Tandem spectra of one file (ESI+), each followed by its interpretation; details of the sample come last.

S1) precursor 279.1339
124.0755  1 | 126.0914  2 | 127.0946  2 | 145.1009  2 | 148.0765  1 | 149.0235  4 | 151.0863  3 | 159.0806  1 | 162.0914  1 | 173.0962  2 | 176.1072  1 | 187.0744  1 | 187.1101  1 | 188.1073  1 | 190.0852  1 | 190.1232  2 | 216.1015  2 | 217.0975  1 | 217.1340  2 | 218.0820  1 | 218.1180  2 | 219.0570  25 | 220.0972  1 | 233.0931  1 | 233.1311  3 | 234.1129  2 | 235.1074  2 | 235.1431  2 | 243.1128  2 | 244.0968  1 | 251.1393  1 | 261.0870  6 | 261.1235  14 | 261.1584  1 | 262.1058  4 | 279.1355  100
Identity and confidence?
The ion is C14H19N2O4+. This scan alone may not settle the call. Retention 139 s.

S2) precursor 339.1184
105.0701  10 = C8H9+ | 111.0442  12 = C6H7O2+ | 124.0759  9 = C7H10NO+ | 131.0857  10 = C10H11+ | 147.0807  13 = C10H11O+ | 159.0808  14 = C11H11O+ | 161.0966  11 = C11H13O+ | 173.0964  12 = C12H13O+ | 187.0755  13 = C12H11O2+ | 201.0902  15 = C13H13O2+ | 203.0705  9 = C12H11O3+ | 203.1065  9 = C13H15O2+ | 204.1019  11 = C12H14NO2+ | 229.0862  13 = C14H13O3+ | 232.0975  16 = C13H14NO3+ | 233.0809  10 = C13H13O4+ | 249.1237  10 = C13H17N2O3+ loss of C2H2O4 | 257.0820  9 | 275.1004  33 = C11H17NO7+• | 276.0875  13 = C14H14NO5+ loss of CH5NO2 | 276.1261  10 | 277.1183  11 = C14H17N2O4+ loss of CH2O3 | 279.0962  13 | 293.1115  44 | 293.1488  12 | 294.0992  11 | 295.2017  17 | 303.0958  26 | 303.1325  12 | 304.0818  9 = C15H14NO6+ loss of H2O + NH3 | 304.1191  12 | 321.1075  90 = C15H17N2O6+ loss of H2O | 321.1458  53 | 322.0928  15 = C15H16NO7+ loss of NH3 | 322.1315  14 | 339.1183  100 = precursor
Annotation?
Tentative composition C15H19N2O7+. Retention 129 s.

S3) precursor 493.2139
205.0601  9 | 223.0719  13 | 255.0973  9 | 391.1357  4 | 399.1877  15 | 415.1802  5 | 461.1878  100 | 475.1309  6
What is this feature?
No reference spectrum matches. Tentative formulas, best first: C19H33N4O11+ (score 0.23, explains 74%). Losses from the precursor: CH4O to 461.1878. Retention 138 s.

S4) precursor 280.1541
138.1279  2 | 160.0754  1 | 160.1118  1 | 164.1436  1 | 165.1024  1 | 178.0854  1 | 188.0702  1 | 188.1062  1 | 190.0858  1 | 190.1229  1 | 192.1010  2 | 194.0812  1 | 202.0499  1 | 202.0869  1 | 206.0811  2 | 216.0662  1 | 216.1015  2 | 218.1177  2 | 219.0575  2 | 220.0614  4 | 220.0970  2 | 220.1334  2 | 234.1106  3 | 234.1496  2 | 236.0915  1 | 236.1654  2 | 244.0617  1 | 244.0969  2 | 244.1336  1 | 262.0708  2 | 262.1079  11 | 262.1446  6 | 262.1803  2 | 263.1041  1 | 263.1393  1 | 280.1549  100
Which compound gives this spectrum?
Tentative composition C15H22NO4+. Retention 133 s.

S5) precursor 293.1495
84.0809  1 = C5H10N+ | 112.0758  1 = C6H10NO+ | 124.0756  1 = C7H10NO+ | 127.0499  1 = C5H7N2O2+ | 128.0705  1 = C6H10NO2+ | 136.0756  2 = C8H10NO+ | 141.1021  1 = C7H13N2O+ | 154.0863  2 = C8H12NO2+ | 159.0805  2 = C11H11O+ | 159.1170  1 = C12H15+ | 166.0496  1 = C8H8NO3+ | 173.0966  1 = C12H13O+ | 176.1071  2 = C11H14NO+ | 180.1021  1 = C10H14NO2+ | 187.1113  1 = C13H15O+ | 201.0911  1 = C13H13O2+ loss of C2H8N2O2 | 202.1225  1 = C13H16NO+ loss of C2H5NO3 | 203.1185  1 = C12H15N2O+ loss of C3H6O3 | 204.1016  1 = C12H14NO2+ loss of C3H7NO2 | 205.1348  1 | 206.1177  2 = C12H16NO2+ loss of C3H5NO2 | 231.1129  1 = C13H15N2O2+ loss of C2H6O2 | 232.0968  1 = C13H14NO3+ loss of C2H7NO | 247.1071  2 = C13H15N2O3+ loss of C2H6O | 247.1474  3 | 249.1236  2 = C13H17N2O3+ loss of C2H4O | 249.1607  1 = C14H21N2O2+ loss of CO2 | 261.1237  1 = C14H17N2O3+ loss of CH4O | 263.1385  2 = C14H19N2O3+ loss of CH2O | 265.1544  1 = C14H21N2O3+ loss of CO | 275.0655  1 | 275.1023  7 | 275.1393  9 = C15H19N2O3+ loss of H2O | 276.0874  2 | 276.1235  2 = C15H18NO4+ loss of NH3 | 293.1508  100 = precursor
Best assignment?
Tentative composition C15H21N2O4+. Retention 141 s.

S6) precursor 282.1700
80.0496  1 = C5H6N+ | 88.0396  1 = C3H6NO2+ | 105.0699  2 = C8H9+ | 109.0646  1 = C7H9O+ | 124.0758  1 = C7H10NO+ | 126.0549  2 = C6H8NO2+ | 149.0961  2 = C10H13O+ | 150.0916  1 = C9H12NO+ | 151.0756  2 = C9H11O2+ | 152.0708  1 = C8H10NO2+ | 162.0913  1 = C10H12NO+ | 170.0814  5 = C8H12NO3+ | 174.0915  2 | 176.0703  1 | 176.1070  2 = C11H14NO+ | 178.0859  3 = C10H12NO2+ | 191.1069  2 = C12H15O2+ loss of C3H9NO2 | 194.1174  3 = C11H16NO2+ loss of C4H8O2 | 218.0817  2 | 218.1183  2 = C13H16NO2+ loss of C2H8O2 | 220.0965  1 = C12H14NO3+ loss of C3H10O | 222.1127  2 = C12H16NO3+ loss of C3H8O | 222.1487  3 = C13H20NO2+ loss of C2H4O2 | 224.0920  3 = C11H14NO4+ loss of C4H10 | 236.0923  3 | 236.1280  8 = C13H18NO3+ loss of C2H6O | 237.1241  1 | 240.1237  1 = C12H18NO4+ loss of C3H6 | 246.0758  3 | 246.1321  7 | 264.0873  6 | 264.1220  2 | 264.1414  3 | 264.1617  3 | 265.1192  3 | 282.1704  100 = precursor
What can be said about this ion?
Likely formula C15H23NO4 ([M+H]+, ion C15H24NO4+). Retention 121 s.

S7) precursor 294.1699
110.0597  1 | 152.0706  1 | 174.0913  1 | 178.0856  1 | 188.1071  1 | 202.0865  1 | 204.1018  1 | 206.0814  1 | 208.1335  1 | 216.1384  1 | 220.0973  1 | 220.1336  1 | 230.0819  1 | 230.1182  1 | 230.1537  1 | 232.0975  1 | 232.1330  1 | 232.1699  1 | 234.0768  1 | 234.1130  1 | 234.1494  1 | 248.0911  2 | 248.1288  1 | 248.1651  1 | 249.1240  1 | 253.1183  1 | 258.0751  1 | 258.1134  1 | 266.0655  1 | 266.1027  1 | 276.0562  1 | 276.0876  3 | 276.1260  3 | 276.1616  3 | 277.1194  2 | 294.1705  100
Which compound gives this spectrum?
Tentative composition C16H24NO4+. Retention 138 s.

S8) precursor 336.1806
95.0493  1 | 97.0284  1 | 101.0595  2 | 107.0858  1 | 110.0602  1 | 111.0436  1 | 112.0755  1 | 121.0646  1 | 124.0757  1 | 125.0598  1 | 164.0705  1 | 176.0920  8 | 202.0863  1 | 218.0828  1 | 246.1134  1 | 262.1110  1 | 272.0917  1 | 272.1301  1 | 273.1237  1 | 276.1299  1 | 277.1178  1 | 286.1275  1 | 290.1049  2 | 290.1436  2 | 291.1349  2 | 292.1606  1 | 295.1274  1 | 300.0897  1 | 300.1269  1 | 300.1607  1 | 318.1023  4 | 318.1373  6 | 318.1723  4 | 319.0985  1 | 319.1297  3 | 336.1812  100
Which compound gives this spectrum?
Tentative composition C18H26NO5+. This scan alone may not settle the call. Retention 136 s.

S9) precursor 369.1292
95.0490  11 = C6H7O+ | 124.0758  13 = C7H10NO+ | 131.0854  12 = C10H11+ | 161.0967  11 = C11H13O+ | 163.0758  14 = C10H11O2+ | 171.0801  11 = C12H11O+ | 173.0963  12 = C12H13O+ | 183.0803  12 = C13H11O+ | 185.0960  12 = C13H13O+ | 189.0911  19 = C12H13O2+ | 201.0906  11 = C13H13O2+ | 203.0708  13 = C12H11O3+ | 213.0913  15 = C14H13O2+ | 215.1067  13 = C14H15O2+ | 217.0861  18 = C13H13O3+ | 231.1028  14 | 245.0811  14 = C14H13O4+ | 259.0979  17 | 277.1086  17 | 287.0926  24 | 288.0865  11 = C15H14NO5+ loss of CH7NO3 | 305.0674  11 | 305.1081  35 | 306.0963  24 = C15H16NO6+ loss of CH5NO2 | 307.1283  11 = C15H19N2O5+ loss of CH2O3 | 309.1076  17 = C14H17N2O6+ loss of C2H4O2 | 315.0898  14 | 323.1211  31 | 333.0589  11 | 333.1053  52 | 334.0926  16 = C16H16NO7+ loss of H2O + NH3 | 351.0733  11 | 351.1182  100 = C16H19N2O7+ loss of H2O | 351.1564  24 | 352.0999  33 | 369.1287  85 = precursor
Annotation?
The ion is C16H21N2O8+. This scan alone may not settle the call. Retention 123 s.

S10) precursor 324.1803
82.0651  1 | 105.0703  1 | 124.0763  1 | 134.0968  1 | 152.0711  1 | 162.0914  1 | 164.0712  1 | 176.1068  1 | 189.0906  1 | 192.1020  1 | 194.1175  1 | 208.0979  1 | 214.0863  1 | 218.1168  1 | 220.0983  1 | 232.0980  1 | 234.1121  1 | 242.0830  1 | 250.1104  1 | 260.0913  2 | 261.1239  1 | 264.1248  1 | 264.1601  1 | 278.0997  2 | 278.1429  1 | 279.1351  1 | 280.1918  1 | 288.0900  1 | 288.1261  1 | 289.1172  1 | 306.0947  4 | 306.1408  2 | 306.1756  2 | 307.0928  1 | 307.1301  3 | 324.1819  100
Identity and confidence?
Tentative composition C17H26NO5+. This scan alone may not settle the call. Retention 128 s.

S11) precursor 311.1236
105.0699  8 = C8H9+ | 110.0601  8 = C6H8NO+ | 124.0758  9 = C7H10NO+ | 136.0757  7 = C8H10NO+ | 147.0803  6 = C10H11O+ | 159.0804  7 = C11H11O+ | 161.0965  8 = C11H13O+ | 175.0752  7 = C11H11O2+ | 176.1074  6 = C11H14NO+ | 177.0908  7 = C11H13O2+ | 187.0751  6 = C12H11O2+ | 204.1020  12 = C12H14NO2+ | 206.0812  8 = C11H12NO3+ | 207.1128  6 = C11H15N2O2+ | 219.0650  8 = C12H11O4+ loss of C2H8N2O2 | 220.0972  8 = C12H14NO3+ loss of C2H5NO3 | 221.1287  8 = C12H17N2O2+ loss of C2H2O4 | 222.1123  7 = C12H16NO3+ loss of C2H3NO3 | 229.0866  6 | 232.0979  8 = C13H14NO3+ loss of CH5NO3 | 247.1070  12 = C13H15N2O3+ loss of CH2O2 + H2O | 248.0904  11 | 249.1245  12 | 250.1075  7 = C13H16NO4+ loss of CH3NO2 | 251.1026  8 = C12H15N2O4+ loss of C2H4O2 | 263.1394  9 | 265.1194  27 = C13H17N2O4+ loss of CH2O2 | 266.1030  9 = C13H16NO5+ loss of CH3NO | 275.1008  14 | 275.1373  7 | 276.0871  9 = C14H14NO5+ loss of H2O + NH3 | 293.0756  6 | 293.1129  61 = C14H17N2O5+ loss of H2O | 293.1500  29 | 294.0969  24 = C14H16NO6+ loss of NH3 | 311.1248  100 = precursor
Identity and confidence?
Likely formula C14H18N2O6 ([M+H]+, ion C14H19N2O6+). Retention 132 s.

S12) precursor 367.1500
131.0856  5 = C10H11+ | 147.0803  6 = C10H11O+ | 157.1017  6 = C12H13+ | 159.0811  6 = C11H11O+ | 163.0755  5 = C10H11O2+ | 169.1014  5 = C13H13+ | 171.0809  5 = C12H11O+ | 185.0962  7 = C13H13O+ | 187.0754  6 = C12H11O2+ | 197.0960  5 = C14H13O+ | 201.0914  6 = C13H13O2+ | 213.0913  7 = C14H13O2+ | 215.0702  6 = C13H11O3+ | 215.1059  9 = C14H15O2+ | 229.0869  7 = C14H13O3+ | 243.0658  5 = C14H11O4+ | 257.0811  9 = C15H13O4+ | 257.1181  6 = C16H17O3+ | 259.0988  6 | 275.0944  8 | 277.1170  6 | 285.1146  8 | 303.0896  14 | 303.1289  11 | 304.1192  7 | 305.1139  6 = C15H17N2O5+ loss of C2H6O2 | 313.1102  5 | 321.1042  14 | 321.1431  11 | 331.0912  12 | 331.1232  15 | 332.1174  6 | 349.1005  28 | 349.1389  42 = C17H21N2O6+ loss of H2O | 350.1279  13 | 367.1511  100 = precursor
What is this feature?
The ion is C17H23N2O7+. This scan alone may not settle the call. Retention 140 s.

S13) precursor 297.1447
83.0495  2 = C5H7O+ | 95.0493  3 = C6H7O+ | 124.0758  4 = C7H10NO+ | 138.0552  3 = C7H8NO2+ | 147.0807  2 = C10H11O+ | 151.0873  3 = C8H11N2O+ | 154.0495  2 = C7H8NO3+ | 162.0915  4 = C10H12NO+ | 163.0757  3 = C10H11O2+ | 164.0707  2 = C9H10NO2+ | 175.0750  3 = C11H11O2+ | 187.0751  3 = C12H11O2+ | 190.0863  4 = C11H12NO2+ | 191.0708  3 = C11H11O3+ | 205.0840  3 | 207.1136  3 = C11H15N2O2+ loss of C3H6O3 | 208.0972  4 = C11H14NO3+ loss of C3H7NO2 | 209.0935  3 | 209.1305  3 | 233.0936  4 | 234.0760  4 = C12H12NO4+ loss of C2H9NO | 234.1129  3 = C13H16NO3+ loss of CH5NO2 | 235.1088  4 = C12H15N2O3+ loss of C2H6O2 | 251.1054  7 | 251.1398  5 = C13H19N2O3+ loss of CH2O2 | 252.0871  4 = C12H14NO5+ loss of C2H7N | 253.1179  3 = C12H17N2O4+ loss of C2H4O | 261.0873  3 | 261.1235  8 = C14H17N2O3+ loss of 2 H2O | 262.0707  2 | 262.1088  3 | 279.0973  18 | 279.1347  20 = C14H19N2O4+ loss of H2O | 280.0817  4 | 280.1167  5 | 297.1463  100 = precursor
Which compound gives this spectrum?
Tentative composition C14H21N2O5+. Retention 118 s.

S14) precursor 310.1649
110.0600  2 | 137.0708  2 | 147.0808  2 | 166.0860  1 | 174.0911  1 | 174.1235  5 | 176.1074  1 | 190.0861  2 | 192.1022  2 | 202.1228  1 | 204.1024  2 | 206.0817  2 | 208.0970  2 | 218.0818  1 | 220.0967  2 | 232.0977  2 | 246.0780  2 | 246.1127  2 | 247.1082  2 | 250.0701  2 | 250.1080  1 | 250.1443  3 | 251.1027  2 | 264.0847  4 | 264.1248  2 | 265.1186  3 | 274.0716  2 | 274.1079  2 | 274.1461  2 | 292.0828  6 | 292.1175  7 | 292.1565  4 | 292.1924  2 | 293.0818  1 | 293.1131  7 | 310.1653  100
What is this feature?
Tentative composition C16H24NO5+. Retention 124 s.

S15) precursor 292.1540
93.0697  1 = C7H9+ | 109.0647  1 = C7H9O+ | 110.0965  1 = C7H12N+ | 122.0599  1 = C7H8NO+ | 124.0757  1 = C7H10NO+ | 136.0756  1 = C8H10NO+ | 140.0709  2 = C7H10NO2+ | 160.1127  1 = C11H14N+ | 162.0911  3 = C10H12NO+ | 174.0905  1 = C11H12NO+ | 176.1434  5 = C12H18N+ | 180.1018  1 = C10H14NO2+ | 202.1223  1 = C13H16NO+ loss of C3H6O3 | 204.1019  1 = C12H14NO2+ loss of C4H8O2 | 218.1172  1 = C13H16NO2+ loss of C3H6O2 | 220.1324  1 = C13H18NO2+ loss of C3H4O2 | 228.1017  1 = C14H14NO2+ loss of C2H8O2 | 230.1183  2 = C14H16NO2+ loss of C2H6O2 | 230.1548  1 = C15H20NO+ loss of CH2O3 | 232.0963  1 = C13H14NO3+ loss of C3H8O | 232.1339  1 = C14H18NO2+ loss of C2H4O2 | 246.1138  2 | 246.1498  2 = C15H20NO2+ loss of CH2O2 | 247.1087  1 | 248.1294  1 | 256.0944  1 | 256.1343  1 | 264.1227  1 = C14H18NO4+ loss of C2H4 | 264.1442  1 | 274.0750  1 | 274.1090  5 | 274.1447  6 = C16H20NO3+ loss of H2O | 274.1812  2 | 275.1042  2 | 275.1396  3 | 292.1553  100 = precursor
What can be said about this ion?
Likely formula C16H21NO4 ([M+H]+, ion C16H22NO4+). Retention 139 s.

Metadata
Source given for the study: environmental samples
MS platform: Q Exactive
Material: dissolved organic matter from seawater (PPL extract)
Extract: solid phase extraction (PPL), methanol
Setting: AMZ
Latitude and longitude as deposited: 18.50 N, 108.50 W
Method: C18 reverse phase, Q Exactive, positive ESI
Project: Lab ETNP 2017 and 2018
